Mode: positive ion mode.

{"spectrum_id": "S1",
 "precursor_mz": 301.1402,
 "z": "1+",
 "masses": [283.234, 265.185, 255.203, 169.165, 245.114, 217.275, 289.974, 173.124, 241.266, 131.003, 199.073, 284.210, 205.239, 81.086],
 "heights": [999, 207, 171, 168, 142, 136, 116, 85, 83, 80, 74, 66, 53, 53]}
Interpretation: Best ion formula, uncertain: C16H22NaO4+. This scan alone may not settle the call. tR 1535 s.

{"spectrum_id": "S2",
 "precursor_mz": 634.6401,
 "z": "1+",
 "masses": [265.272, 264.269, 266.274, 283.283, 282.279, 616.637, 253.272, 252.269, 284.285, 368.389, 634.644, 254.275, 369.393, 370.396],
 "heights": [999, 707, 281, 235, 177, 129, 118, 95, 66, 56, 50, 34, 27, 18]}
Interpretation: Best ion formula, uncertain: C42H82NO2+. What was isolated is the M+2 isotope of that ion. tR 1516 s.

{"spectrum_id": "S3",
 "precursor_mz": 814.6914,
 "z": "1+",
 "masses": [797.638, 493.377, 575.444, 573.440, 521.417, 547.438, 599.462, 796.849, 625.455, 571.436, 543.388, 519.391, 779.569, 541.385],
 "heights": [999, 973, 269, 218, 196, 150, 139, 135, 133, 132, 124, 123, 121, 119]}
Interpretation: Composition C51H92NO6+; not identified further. This scan alone may not settle the call. tR 1550 s.

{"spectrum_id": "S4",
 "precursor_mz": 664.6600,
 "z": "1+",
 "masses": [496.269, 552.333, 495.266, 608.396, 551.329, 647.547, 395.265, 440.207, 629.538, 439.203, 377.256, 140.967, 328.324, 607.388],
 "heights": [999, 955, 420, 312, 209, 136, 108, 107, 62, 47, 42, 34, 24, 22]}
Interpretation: Best ion formula, uncertain: C43H86NO3+. Much of the strong signal is not assigned to this ion. tR 1533 s.

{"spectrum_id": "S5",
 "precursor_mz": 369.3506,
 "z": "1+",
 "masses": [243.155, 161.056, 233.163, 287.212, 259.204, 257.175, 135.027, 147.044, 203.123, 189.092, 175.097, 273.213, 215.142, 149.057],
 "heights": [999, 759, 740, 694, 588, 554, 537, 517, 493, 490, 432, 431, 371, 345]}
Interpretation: Composition C27H45+; not identified further. This scan alone may not settle the call. Much of the strong signal is not assigned to this ion. tR 1510 s.

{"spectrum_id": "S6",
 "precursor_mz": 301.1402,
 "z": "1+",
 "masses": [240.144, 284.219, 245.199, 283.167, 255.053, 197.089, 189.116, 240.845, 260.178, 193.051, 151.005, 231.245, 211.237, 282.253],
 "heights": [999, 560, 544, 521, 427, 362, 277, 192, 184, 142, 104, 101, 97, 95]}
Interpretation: Best ion formula, uncertain: C16H22NaO4+. This scan alone may not settle the call. tR 1527 s.

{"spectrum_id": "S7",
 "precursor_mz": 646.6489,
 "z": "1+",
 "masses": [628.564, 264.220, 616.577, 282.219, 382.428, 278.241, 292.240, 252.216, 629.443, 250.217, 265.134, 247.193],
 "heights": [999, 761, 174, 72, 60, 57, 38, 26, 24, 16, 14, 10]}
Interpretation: Composition C43H84NO2+; not identified further. This scan alone may not settle the call. Much of the strong signal is not assigned to this ion. tR 1541 s.

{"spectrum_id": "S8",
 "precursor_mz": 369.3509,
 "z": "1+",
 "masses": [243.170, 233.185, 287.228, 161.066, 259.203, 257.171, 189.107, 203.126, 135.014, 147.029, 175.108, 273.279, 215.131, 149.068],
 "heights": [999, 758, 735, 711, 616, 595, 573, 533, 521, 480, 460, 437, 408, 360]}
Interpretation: Composition C27H45+; not identified further. This scan alone may not settle the call. Much of the strong signal is not assigned to this ion. tR 1537 s.

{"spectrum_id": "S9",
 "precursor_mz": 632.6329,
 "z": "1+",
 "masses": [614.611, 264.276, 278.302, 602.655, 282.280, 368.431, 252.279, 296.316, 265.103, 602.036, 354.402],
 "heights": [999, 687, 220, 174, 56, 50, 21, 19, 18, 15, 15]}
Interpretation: Best ion formula, uncertain: C42H82NO2+. This scan alone may not settle the call. Much of the strong signal is not assigned to this ion. tR 1507 s.

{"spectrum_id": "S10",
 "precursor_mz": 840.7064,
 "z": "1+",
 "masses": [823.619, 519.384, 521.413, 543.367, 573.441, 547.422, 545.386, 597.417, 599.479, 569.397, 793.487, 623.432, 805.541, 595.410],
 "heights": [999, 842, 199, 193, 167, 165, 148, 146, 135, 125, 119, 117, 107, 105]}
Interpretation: Best ion formula, uncertain: C53H94NO6+. Much of the strong signal is not assigned to this ion. tR 1556 s.

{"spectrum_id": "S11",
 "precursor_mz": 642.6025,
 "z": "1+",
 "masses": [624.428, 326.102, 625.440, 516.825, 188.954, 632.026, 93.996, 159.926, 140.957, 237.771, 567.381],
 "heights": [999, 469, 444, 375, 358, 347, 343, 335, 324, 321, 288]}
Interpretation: Best ion formula, uncertain: C39H80NO5+. tR 1504 s.

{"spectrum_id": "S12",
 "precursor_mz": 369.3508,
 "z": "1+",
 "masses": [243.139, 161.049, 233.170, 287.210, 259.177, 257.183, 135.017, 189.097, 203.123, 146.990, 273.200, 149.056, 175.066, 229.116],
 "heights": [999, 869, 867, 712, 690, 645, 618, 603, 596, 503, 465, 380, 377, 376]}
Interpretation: Composition C27H45+; not identified further. This scan alone may not settle the call. Much of the strong signal is not assigned to this ion. tR 1519 s.

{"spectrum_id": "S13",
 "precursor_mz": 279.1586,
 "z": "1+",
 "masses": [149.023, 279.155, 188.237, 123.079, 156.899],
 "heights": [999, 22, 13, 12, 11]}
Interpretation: C16H23O4+; most likely C16H22O4 as [M+H]+. No structure assigned. Likely class: Benzene and substituted derivatives. tR 1505 s.
Annotated peaks: 149.023 = C8H5O3+ (loss of C8H18O)
Structure candidates for C16H22O4 [M+H]+, most likely first: Dibutyl phthalate, CCCCOC(=O)c1ccccc1C(=O)OCCCC 0.32; Diisobutyl phthalate, CC(C)COC(=O)c1ccccc1C(=O)OCC(C)C 0.06; Octyl hydrogen phthalate, CCCCCCCCOC(=O)c1ccccc1C(=O)O 0.05; none of these 0.57

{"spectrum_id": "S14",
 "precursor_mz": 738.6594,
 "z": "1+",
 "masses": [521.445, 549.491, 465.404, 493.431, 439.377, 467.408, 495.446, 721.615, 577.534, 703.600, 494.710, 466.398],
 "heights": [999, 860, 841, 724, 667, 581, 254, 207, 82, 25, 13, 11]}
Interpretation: Composition C45H88NO6+; not identified further. tR 1552 s.

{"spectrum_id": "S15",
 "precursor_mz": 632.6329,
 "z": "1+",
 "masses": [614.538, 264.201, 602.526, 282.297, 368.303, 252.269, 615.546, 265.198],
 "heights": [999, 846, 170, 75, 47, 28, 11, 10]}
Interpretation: Composition C42H82NO2+; not identified further. This scan alone may not settle the call. Much of the strong signal is not assigned to this ion. tR 1527 s.

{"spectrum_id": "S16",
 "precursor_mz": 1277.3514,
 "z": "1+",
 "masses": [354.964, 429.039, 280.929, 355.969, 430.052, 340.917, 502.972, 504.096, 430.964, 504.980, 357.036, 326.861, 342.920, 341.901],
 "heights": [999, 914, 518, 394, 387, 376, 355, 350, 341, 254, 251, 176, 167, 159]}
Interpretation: Likely siloxane background ion. This scan alone may not settle the call. tR 1561 s.

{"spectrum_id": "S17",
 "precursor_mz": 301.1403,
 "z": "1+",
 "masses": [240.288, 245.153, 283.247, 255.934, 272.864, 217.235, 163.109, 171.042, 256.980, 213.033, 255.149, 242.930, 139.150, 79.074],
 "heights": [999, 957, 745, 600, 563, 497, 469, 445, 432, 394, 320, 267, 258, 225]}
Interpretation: Best ion formula, uncertain: C16H22NaO4+. This scan alone may not settle the call. tR 1559 s.

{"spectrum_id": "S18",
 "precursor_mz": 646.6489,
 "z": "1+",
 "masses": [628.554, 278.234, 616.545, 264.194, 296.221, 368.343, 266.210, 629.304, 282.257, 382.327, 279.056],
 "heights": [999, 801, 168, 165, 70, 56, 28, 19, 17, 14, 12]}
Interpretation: Composition C43H84NO2+; not identified further. This scan alone may not settle the call. Much of the strong signal is not assigned to this ion. tR 1530 s.

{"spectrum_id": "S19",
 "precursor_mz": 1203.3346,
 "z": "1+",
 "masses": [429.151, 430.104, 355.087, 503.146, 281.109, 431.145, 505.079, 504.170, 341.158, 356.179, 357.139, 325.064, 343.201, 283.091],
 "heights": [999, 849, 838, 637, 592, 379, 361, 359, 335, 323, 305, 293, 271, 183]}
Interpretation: Likely siloxane background ion. This scan alone may not settle the call. tR 1544 s.

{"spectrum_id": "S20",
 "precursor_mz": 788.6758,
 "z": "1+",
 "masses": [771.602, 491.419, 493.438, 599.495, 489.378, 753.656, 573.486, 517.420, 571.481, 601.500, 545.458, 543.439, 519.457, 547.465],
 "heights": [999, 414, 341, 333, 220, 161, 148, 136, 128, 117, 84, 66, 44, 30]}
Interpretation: Best ion formula, uncertain: C49H90NO6+. tR 1532 s.

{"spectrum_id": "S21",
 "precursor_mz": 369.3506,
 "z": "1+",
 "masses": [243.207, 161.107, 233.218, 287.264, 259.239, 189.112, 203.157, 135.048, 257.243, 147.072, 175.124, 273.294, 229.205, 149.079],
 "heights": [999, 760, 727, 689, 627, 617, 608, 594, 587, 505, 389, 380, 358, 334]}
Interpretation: Best ion formula, uncertain: C27H45+. This scan alone may not settle the call. Much of the strong signal is not assigned to this ion. tR 1557 s.

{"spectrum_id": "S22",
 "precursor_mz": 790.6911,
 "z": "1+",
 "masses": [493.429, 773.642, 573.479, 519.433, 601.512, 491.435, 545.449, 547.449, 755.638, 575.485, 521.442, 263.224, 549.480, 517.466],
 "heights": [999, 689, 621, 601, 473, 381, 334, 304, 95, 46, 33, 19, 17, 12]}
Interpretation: Best ion formula, uncertain: C49H92NO6+. This scan alone may not settle the call. tR 1559 s.

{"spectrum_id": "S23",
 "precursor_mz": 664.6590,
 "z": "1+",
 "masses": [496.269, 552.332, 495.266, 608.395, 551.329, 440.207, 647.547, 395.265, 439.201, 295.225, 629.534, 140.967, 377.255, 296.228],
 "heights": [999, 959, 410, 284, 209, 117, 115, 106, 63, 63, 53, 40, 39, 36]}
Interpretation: Best ion formula, uncertain: C43H86NO3+. Much of the strong signal is not assigned to this ion. tR 1542 s.

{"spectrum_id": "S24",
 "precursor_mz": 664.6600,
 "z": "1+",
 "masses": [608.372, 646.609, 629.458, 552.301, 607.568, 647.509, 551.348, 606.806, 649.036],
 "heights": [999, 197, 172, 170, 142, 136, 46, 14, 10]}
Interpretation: Composition C43H86NO3+; not identified further. This scan alone may not settle the call. Much of the strong signal is not assigned to this ion. tR 1533 s.

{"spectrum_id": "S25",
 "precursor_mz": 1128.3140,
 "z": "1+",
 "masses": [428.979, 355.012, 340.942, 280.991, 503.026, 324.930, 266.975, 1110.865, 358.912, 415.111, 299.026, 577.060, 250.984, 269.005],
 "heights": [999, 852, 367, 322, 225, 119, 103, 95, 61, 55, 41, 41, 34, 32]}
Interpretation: Likely siloxane background ion. This scan alone may not settle the call. tR 1529 s.

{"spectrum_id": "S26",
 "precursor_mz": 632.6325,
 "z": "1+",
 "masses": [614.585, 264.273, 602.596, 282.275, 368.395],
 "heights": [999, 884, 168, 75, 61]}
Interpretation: Best ion formula, uncertain: C42H82NO2+. This scan alone may not settle the call. Much of the strong signal is not assigned to this ion. tR 1515 s.

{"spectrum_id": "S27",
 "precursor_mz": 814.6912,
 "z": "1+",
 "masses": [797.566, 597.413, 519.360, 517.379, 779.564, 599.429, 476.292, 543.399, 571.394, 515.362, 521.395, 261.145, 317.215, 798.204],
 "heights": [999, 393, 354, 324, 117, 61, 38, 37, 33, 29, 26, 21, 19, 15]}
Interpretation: Best ion formula, uncertain: C51H92NO6+. This scan alone may not settle the call. Much of the strong signal is not assigned to this ion. tR 1535 s.

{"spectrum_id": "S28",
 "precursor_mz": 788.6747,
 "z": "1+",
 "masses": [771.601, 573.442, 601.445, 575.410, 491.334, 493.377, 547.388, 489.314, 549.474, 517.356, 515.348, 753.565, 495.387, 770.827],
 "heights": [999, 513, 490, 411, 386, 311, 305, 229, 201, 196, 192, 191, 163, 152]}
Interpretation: Best ion formula, uncertain: C49H90NO6+. Much of the strong signal is not assigned to this ion. tR 1543 s.

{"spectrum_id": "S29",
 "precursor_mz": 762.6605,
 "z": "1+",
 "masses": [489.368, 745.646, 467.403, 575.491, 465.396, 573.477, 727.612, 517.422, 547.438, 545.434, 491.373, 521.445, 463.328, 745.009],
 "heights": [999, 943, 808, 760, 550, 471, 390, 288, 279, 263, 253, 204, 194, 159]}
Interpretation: Best ion formula, uncertain: C47H88NO6+. tR 1533 s.

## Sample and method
Organism or sample type: Homo sapiens
Instrument: LTQ Velos ETD
Method: LC-MS/MS lipidomics positive mode
Clinical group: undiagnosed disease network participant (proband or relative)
Material: blood plasma
Data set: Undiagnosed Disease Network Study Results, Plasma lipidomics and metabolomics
